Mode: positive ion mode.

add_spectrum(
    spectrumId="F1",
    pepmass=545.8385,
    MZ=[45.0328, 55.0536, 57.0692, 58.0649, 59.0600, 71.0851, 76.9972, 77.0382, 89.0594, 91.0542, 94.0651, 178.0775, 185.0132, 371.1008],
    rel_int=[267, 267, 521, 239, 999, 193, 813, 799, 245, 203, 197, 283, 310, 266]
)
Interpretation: By mass alone: 94.0651 C6H8N+, 91.0542 C7H7+, 89.0594 C4H9O2+, 77.0382 C6H5+, 71.0851 C5H11+, 59.0600 C2H7N2+, 58.0649 C3H8N+. Commonly read as 91.0542 (benzyl or tropylium), 89.0594 (polyethylene glycol unit), though other structures fit. Retention time: 20.9 min.

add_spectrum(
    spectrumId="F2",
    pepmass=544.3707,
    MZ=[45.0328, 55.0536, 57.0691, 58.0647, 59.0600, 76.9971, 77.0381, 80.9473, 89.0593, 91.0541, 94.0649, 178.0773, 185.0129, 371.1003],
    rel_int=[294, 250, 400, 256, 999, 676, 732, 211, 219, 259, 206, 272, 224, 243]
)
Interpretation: By mass alone: 94.0649 C6H8N+, 91.0541 C7H7+, 59.0600 C2H7N2+. Commonly read as 91.0541 (benzyl or tropylium), though other structures fit. Retention time: 20.4 min.

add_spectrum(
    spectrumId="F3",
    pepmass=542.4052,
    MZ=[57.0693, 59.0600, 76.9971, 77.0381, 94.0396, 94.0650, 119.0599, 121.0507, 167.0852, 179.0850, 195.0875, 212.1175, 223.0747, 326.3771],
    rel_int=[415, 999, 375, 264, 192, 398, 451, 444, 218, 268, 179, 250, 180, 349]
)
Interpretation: By mass alone: 94.0650 C6H8N+, 94.0396 C4H4N3+, 59.0600 C2H7N2+. Retention time: 21.1 min.

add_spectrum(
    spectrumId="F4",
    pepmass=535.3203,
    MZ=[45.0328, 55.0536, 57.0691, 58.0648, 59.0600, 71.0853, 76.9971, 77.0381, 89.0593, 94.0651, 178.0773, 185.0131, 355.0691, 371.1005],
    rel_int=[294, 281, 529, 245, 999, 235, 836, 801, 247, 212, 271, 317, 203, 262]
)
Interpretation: By mass alone: 94.0651 C6H8N+, 89.0593 C4H9O2+, 71.0853 C5H11+, 59.0600 C2H7N2+, 58.0648 C3H8N+. Commonly read as 89.0593 (polyethylene glycol unit), though other structures fit. Retention time: 20.9 min.

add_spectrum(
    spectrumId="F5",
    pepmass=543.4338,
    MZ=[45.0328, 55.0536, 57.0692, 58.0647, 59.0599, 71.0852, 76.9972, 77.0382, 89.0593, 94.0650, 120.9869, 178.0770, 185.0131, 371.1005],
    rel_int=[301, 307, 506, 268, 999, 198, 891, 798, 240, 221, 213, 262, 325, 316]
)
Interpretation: By mass alone: 94.0650 C6H8N+, 77.0382 C6H5+, 71.0852 C5H11+, 59.0599 C2H7N2+, 58.0647 C3H8N+. Retention time: 21.0 min.

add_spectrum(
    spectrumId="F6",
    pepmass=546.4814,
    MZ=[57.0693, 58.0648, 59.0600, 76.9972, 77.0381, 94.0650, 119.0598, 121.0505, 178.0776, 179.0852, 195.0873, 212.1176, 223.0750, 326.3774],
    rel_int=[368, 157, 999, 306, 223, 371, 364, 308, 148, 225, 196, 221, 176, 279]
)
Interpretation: By mass alone: 94.0650 C6H8N+, 59.0600 C2H7N2+, 58.0648 C3H8N+. Retention time: 20.8 min.

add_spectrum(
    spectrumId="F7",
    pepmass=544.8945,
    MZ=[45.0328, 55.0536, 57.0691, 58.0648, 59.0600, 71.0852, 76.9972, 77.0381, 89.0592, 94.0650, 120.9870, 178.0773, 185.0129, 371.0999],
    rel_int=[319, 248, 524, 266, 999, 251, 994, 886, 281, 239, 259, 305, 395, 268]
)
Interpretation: By mass alone: 94.0650 C6H8N+, 71.0852 C5H11+, 59.0600 C2H7N2+, 58.0648 C3H8N+. Retention time: 21.1 min.

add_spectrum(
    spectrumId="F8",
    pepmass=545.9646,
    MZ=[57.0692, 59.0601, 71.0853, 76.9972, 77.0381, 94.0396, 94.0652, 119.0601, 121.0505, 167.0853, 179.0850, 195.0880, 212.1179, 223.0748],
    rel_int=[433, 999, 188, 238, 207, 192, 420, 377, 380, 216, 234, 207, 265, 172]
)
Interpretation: By mass alone: 119.0601 C7H7N2+, 94.0652 C6H8N+, 94.0396 C4H4N3+, 71.0853 C5H11+, 59.0601 C2H7N2+. Retention time: 20.4 min.

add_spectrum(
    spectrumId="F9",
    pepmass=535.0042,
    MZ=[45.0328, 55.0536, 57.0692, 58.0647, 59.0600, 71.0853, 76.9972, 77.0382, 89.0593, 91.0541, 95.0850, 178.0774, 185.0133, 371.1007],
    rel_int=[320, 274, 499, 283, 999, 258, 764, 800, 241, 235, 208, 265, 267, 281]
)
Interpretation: By mass alone: 91.0541 C7H7+, 77.0382 C6H5+, 71.0853 C5H11+, 59.0600 C2H7N2+, 58.0647 C3H8N+. Commonly read as 91.0541 (benzyl or tropylium), though other structures fit. Retention time: 20.6 min.

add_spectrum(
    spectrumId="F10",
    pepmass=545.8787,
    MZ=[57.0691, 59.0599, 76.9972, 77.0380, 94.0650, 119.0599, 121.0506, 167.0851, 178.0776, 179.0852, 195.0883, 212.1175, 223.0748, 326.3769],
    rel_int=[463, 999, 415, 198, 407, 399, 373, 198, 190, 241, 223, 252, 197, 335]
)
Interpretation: By mass alone: 94.0650 C6H8N+, 59.0599 C2H7N2+. Retention time: 21.1 min.

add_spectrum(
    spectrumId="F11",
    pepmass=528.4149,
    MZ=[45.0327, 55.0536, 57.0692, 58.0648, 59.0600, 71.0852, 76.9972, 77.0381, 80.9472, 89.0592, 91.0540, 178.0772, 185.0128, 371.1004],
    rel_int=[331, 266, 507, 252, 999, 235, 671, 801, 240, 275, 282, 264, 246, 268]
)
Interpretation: By mass alone: 91.0540 C7H7+, 71.0852 C5H11+, 59.0600 C2H7N2+, 58.0648 C3H8N+. Commonly read as 91.0540 (benzyl or tropylium), though other structures fit. Retention time: 20.4 min.

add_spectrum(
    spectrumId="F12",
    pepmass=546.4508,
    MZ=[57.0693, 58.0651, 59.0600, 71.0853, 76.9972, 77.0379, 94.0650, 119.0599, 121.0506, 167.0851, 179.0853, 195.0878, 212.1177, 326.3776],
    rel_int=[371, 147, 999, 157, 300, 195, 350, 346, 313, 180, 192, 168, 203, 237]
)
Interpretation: By mass alone: 94.0650 C6H8N+, 71.0853 C5H11+, 59.0600 C2H7N2+, 58.0651 C3H8N+. Retention time: 20.6 min.

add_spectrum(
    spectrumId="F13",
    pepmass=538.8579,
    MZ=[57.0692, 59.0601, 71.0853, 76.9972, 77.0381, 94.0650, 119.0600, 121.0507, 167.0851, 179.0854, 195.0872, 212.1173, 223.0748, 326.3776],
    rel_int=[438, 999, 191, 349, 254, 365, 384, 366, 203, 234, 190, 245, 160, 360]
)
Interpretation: By mass alone: 119.0600 C7H7N2+, 94.0650 C6H8N+, 71.0853 C5H11+, 59.0601 C2H7N2+. Retention time: 21.0 min.

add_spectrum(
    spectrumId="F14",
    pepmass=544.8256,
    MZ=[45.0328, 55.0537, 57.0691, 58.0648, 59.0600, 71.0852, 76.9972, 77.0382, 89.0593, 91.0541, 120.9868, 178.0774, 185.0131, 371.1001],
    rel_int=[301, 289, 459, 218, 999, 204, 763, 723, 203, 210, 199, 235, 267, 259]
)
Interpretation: By mass alone: 91.0541 C7H7+, 89.0593 C4H9O2+, 77.0382 C6H5+, 71.0852 C5H11+, 59.0600 C2H7N2+, 58.0648 C3H8N+. Commonly read as 91.0541 (benzyl or tropylium), 89.0593 (polyethylene glycol unit), though other structures fit. Retention time: 20.8 min.

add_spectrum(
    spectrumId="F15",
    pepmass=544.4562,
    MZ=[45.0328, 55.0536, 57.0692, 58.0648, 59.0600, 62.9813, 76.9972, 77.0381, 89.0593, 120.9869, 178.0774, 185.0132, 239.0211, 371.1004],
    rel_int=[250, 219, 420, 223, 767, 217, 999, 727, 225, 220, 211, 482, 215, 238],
    ion=["C2H5O+", "C4H7+", "C4H9+", "", "", "", "", "C6H5+", "", "", "", "", "", ""]
)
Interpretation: Tentative composition C31H62NO6+. The call may need more than this one scan. (p = 0.64). Retention time: 21.1 min.

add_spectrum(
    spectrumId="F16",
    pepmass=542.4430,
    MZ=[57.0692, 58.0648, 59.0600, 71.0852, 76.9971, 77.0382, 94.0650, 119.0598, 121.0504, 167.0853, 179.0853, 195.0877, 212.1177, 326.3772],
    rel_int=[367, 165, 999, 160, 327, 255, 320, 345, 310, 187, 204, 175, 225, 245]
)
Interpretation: By mass alone: 94.0650 C6H8N+, 77.0382 C6H5+, 71.0852 C5H11+, 59.0600 C2H7N2+, 58.0648 C3H8N+. Retention time: 20.7 min.

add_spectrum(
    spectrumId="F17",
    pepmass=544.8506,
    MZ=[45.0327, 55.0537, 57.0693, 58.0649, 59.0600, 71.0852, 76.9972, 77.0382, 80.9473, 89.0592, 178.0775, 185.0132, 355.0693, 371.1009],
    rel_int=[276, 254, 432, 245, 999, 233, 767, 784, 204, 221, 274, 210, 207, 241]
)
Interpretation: By mass alone: 77.0382 C6H5+, 71.0852 C5H11+, 59.0600 C2H7N2+, 58.0649 C3H8N+. Retention time: 20.6 min.

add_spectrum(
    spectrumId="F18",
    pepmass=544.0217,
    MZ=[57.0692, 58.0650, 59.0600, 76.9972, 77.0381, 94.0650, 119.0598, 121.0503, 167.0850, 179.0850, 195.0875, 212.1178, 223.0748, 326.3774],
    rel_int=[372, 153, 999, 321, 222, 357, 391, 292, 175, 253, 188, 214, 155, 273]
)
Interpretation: By mass alone: 94.0650 C6H8N+, 59.0600 C2H7N2+, 58.0650 C3H8N+. Retention time: 20.7 min.

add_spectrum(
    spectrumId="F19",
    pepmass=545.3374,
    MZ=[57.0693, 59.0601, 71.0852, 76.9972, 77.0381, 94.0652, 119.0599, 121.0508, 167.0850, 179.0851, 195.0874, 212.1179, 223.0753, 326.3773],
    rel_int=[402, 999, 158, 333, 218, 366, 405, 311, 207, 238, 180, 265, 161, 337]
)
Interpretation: By mass alone: 94.0652 C6H8N+, 71.0852 C5H11+, 59.0601 C2H7N2+. Retention time: 20.9 min.

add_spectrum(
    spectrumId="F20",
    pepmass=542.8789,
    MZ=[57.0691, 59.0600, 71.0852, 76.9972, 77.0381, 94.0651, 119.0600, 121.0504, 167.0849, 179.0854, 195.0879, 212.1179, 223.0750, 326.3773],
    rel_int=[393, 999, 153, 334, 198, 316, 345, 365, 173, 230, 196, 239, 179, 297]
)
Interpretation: By mass alone: 119.0600 C7H7N2+, 94.0651 C6H8N+, 71.0852 C5H11+, 59.0600 C2H7N2+. Retention time: 20.9 min.

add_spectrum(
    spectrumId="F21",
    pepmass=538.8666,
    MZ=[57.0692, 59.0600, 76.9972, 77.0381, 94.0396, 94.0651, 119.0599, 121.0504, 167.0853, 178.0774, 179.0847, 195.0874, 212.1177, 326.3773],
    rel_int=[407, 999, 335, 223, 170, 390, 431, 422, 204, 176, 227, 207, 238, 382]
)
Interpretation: By mass alone: 94.0651 C6H8N+, 94.0396 C4H4N3+, 59.0600 C2H7N2+. Retention time: 20.9 min.

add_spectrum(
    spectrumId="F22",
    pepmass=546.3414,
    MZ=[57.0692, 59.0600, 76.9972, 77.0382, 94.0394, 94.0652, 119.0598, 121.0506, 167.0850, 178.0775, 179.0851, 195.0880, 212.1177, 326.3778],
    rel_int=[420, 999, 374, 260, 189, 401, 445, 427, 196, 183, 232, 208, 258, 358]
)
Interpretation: Tentative composition C31H48NO7+. The call may need more than this one scan. Retention time: 21.0 min.

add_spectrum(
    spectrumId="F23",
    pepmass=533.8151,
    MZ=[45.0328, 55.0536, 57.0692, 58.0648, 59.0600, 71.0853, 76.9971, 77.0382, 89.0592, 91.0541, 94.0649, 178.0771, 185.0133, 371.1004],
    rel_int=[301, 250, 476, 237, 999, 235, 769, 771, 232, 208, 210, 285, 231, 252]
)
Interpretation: By mass alone: 94.0649 C6H8N+, 91.0541 C7H7+, 77.0382 C6H5+, 71.0853 C5H11+, 59.0600 C2H7N2+, 58.0648 C3H8N+. Commonly read as 91.0541 (benzyl or tropylium), though other structures fit. Retention time: 20.7 min.

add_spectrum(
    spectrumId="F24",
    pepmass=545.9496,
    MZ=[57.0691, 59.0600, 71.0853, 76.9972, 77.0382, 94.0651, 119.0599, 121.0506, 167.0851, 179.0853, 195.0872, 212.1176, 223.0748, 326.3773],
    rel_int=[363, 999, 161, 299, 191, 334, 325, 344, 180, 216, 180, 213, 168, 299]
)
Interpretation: By mass alone: 94.0651 C6H8N+, 77.0382 C6H5+, 71.0853 C5H11+, 59.0600 C2H7N2+. Retention time: 20.8 min.

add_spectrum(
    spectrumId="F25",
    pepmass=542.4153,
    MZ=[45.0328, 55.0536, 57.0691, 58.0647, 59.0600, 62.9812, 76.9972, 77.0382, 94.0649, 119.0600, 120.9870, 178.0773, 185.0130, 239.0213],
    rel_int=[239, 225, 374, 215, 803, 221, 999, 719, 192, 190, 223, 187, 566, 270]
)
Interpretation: By mass alone: 94.0649 C6H8N+, 77.0382 C6H5+, 59.0600 C2H7N2+, 58.0647 C3H8N+. Retention time: 21.2 min.

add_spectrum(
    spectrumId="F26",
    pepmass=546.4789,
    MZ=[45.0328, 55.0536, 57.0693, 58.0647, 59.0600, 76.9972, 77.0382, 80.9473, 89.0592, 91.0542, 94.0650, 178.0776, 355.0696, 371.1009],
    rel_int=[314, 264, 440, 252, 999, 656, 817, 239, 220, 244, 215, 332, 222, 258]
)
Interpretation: By mass alone: 94.0650 C6H8N+, 91.0542 C7H7+, 77.0382 C6H5+, 59.0600 C2H7N2+, 58.0647 C3H8N+. Commonly read as 91.0542 (benzyl or tropylium), though other structures fit. Retention time: 20.3 min.

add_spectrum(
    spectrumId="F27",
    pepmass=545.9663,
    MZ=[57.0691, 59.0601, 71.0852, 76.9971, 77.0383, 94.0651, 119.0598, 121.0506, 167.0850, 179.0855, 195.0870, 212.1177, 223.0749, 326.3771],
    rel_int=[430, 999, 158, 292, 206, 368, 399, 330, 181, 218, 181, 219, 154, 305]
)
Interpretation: By mass alone: 94.0651 C6H8N+, 77.0383 C6H5+, 71.0852 C5H11+, 59.0601 C2H7N2+. Retention time: 20.8 min.

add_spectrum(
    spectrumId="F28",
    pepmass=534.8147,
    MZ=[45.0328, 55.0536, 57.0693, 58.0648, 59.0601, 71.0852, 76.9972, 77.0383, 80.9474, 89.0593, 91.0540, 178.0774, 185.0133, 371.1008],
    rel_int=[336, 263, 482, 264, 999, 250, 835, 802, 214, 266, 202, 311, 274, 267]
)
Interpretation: By mass alone: 91.0540 C7H7+, 77.0383 C6H5+, 71.0852 C5H11+, 59.0601 C2H7N2+, 58.0648 C3H8N+. Commonly read as 91.0540 (benzyl or tropylium), though other structures fit. Retention time: 20.8 min.

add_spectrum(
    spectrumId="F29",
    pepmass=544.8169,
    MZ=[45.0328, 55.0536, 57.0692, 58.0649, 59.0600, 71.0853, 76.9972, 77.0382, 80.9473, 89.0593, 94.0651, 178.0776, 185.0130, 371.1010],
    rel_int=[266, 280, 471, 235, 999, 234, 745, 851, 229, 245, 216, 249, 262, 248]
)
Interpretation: By mass alone: 94.0651 C6H8N+, 89.0593 C4H9O2+, 77.0382 C6H5+, 71.0853 C5H11+, 59.0600 C2H7N2+, 58.0649 C3H8N+. Commonly read as 89.0593 (polyethylene glycol unit), though other structures fit. Retention time: 20.8 min.

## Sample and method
Species named by the depositors: Water
Preparation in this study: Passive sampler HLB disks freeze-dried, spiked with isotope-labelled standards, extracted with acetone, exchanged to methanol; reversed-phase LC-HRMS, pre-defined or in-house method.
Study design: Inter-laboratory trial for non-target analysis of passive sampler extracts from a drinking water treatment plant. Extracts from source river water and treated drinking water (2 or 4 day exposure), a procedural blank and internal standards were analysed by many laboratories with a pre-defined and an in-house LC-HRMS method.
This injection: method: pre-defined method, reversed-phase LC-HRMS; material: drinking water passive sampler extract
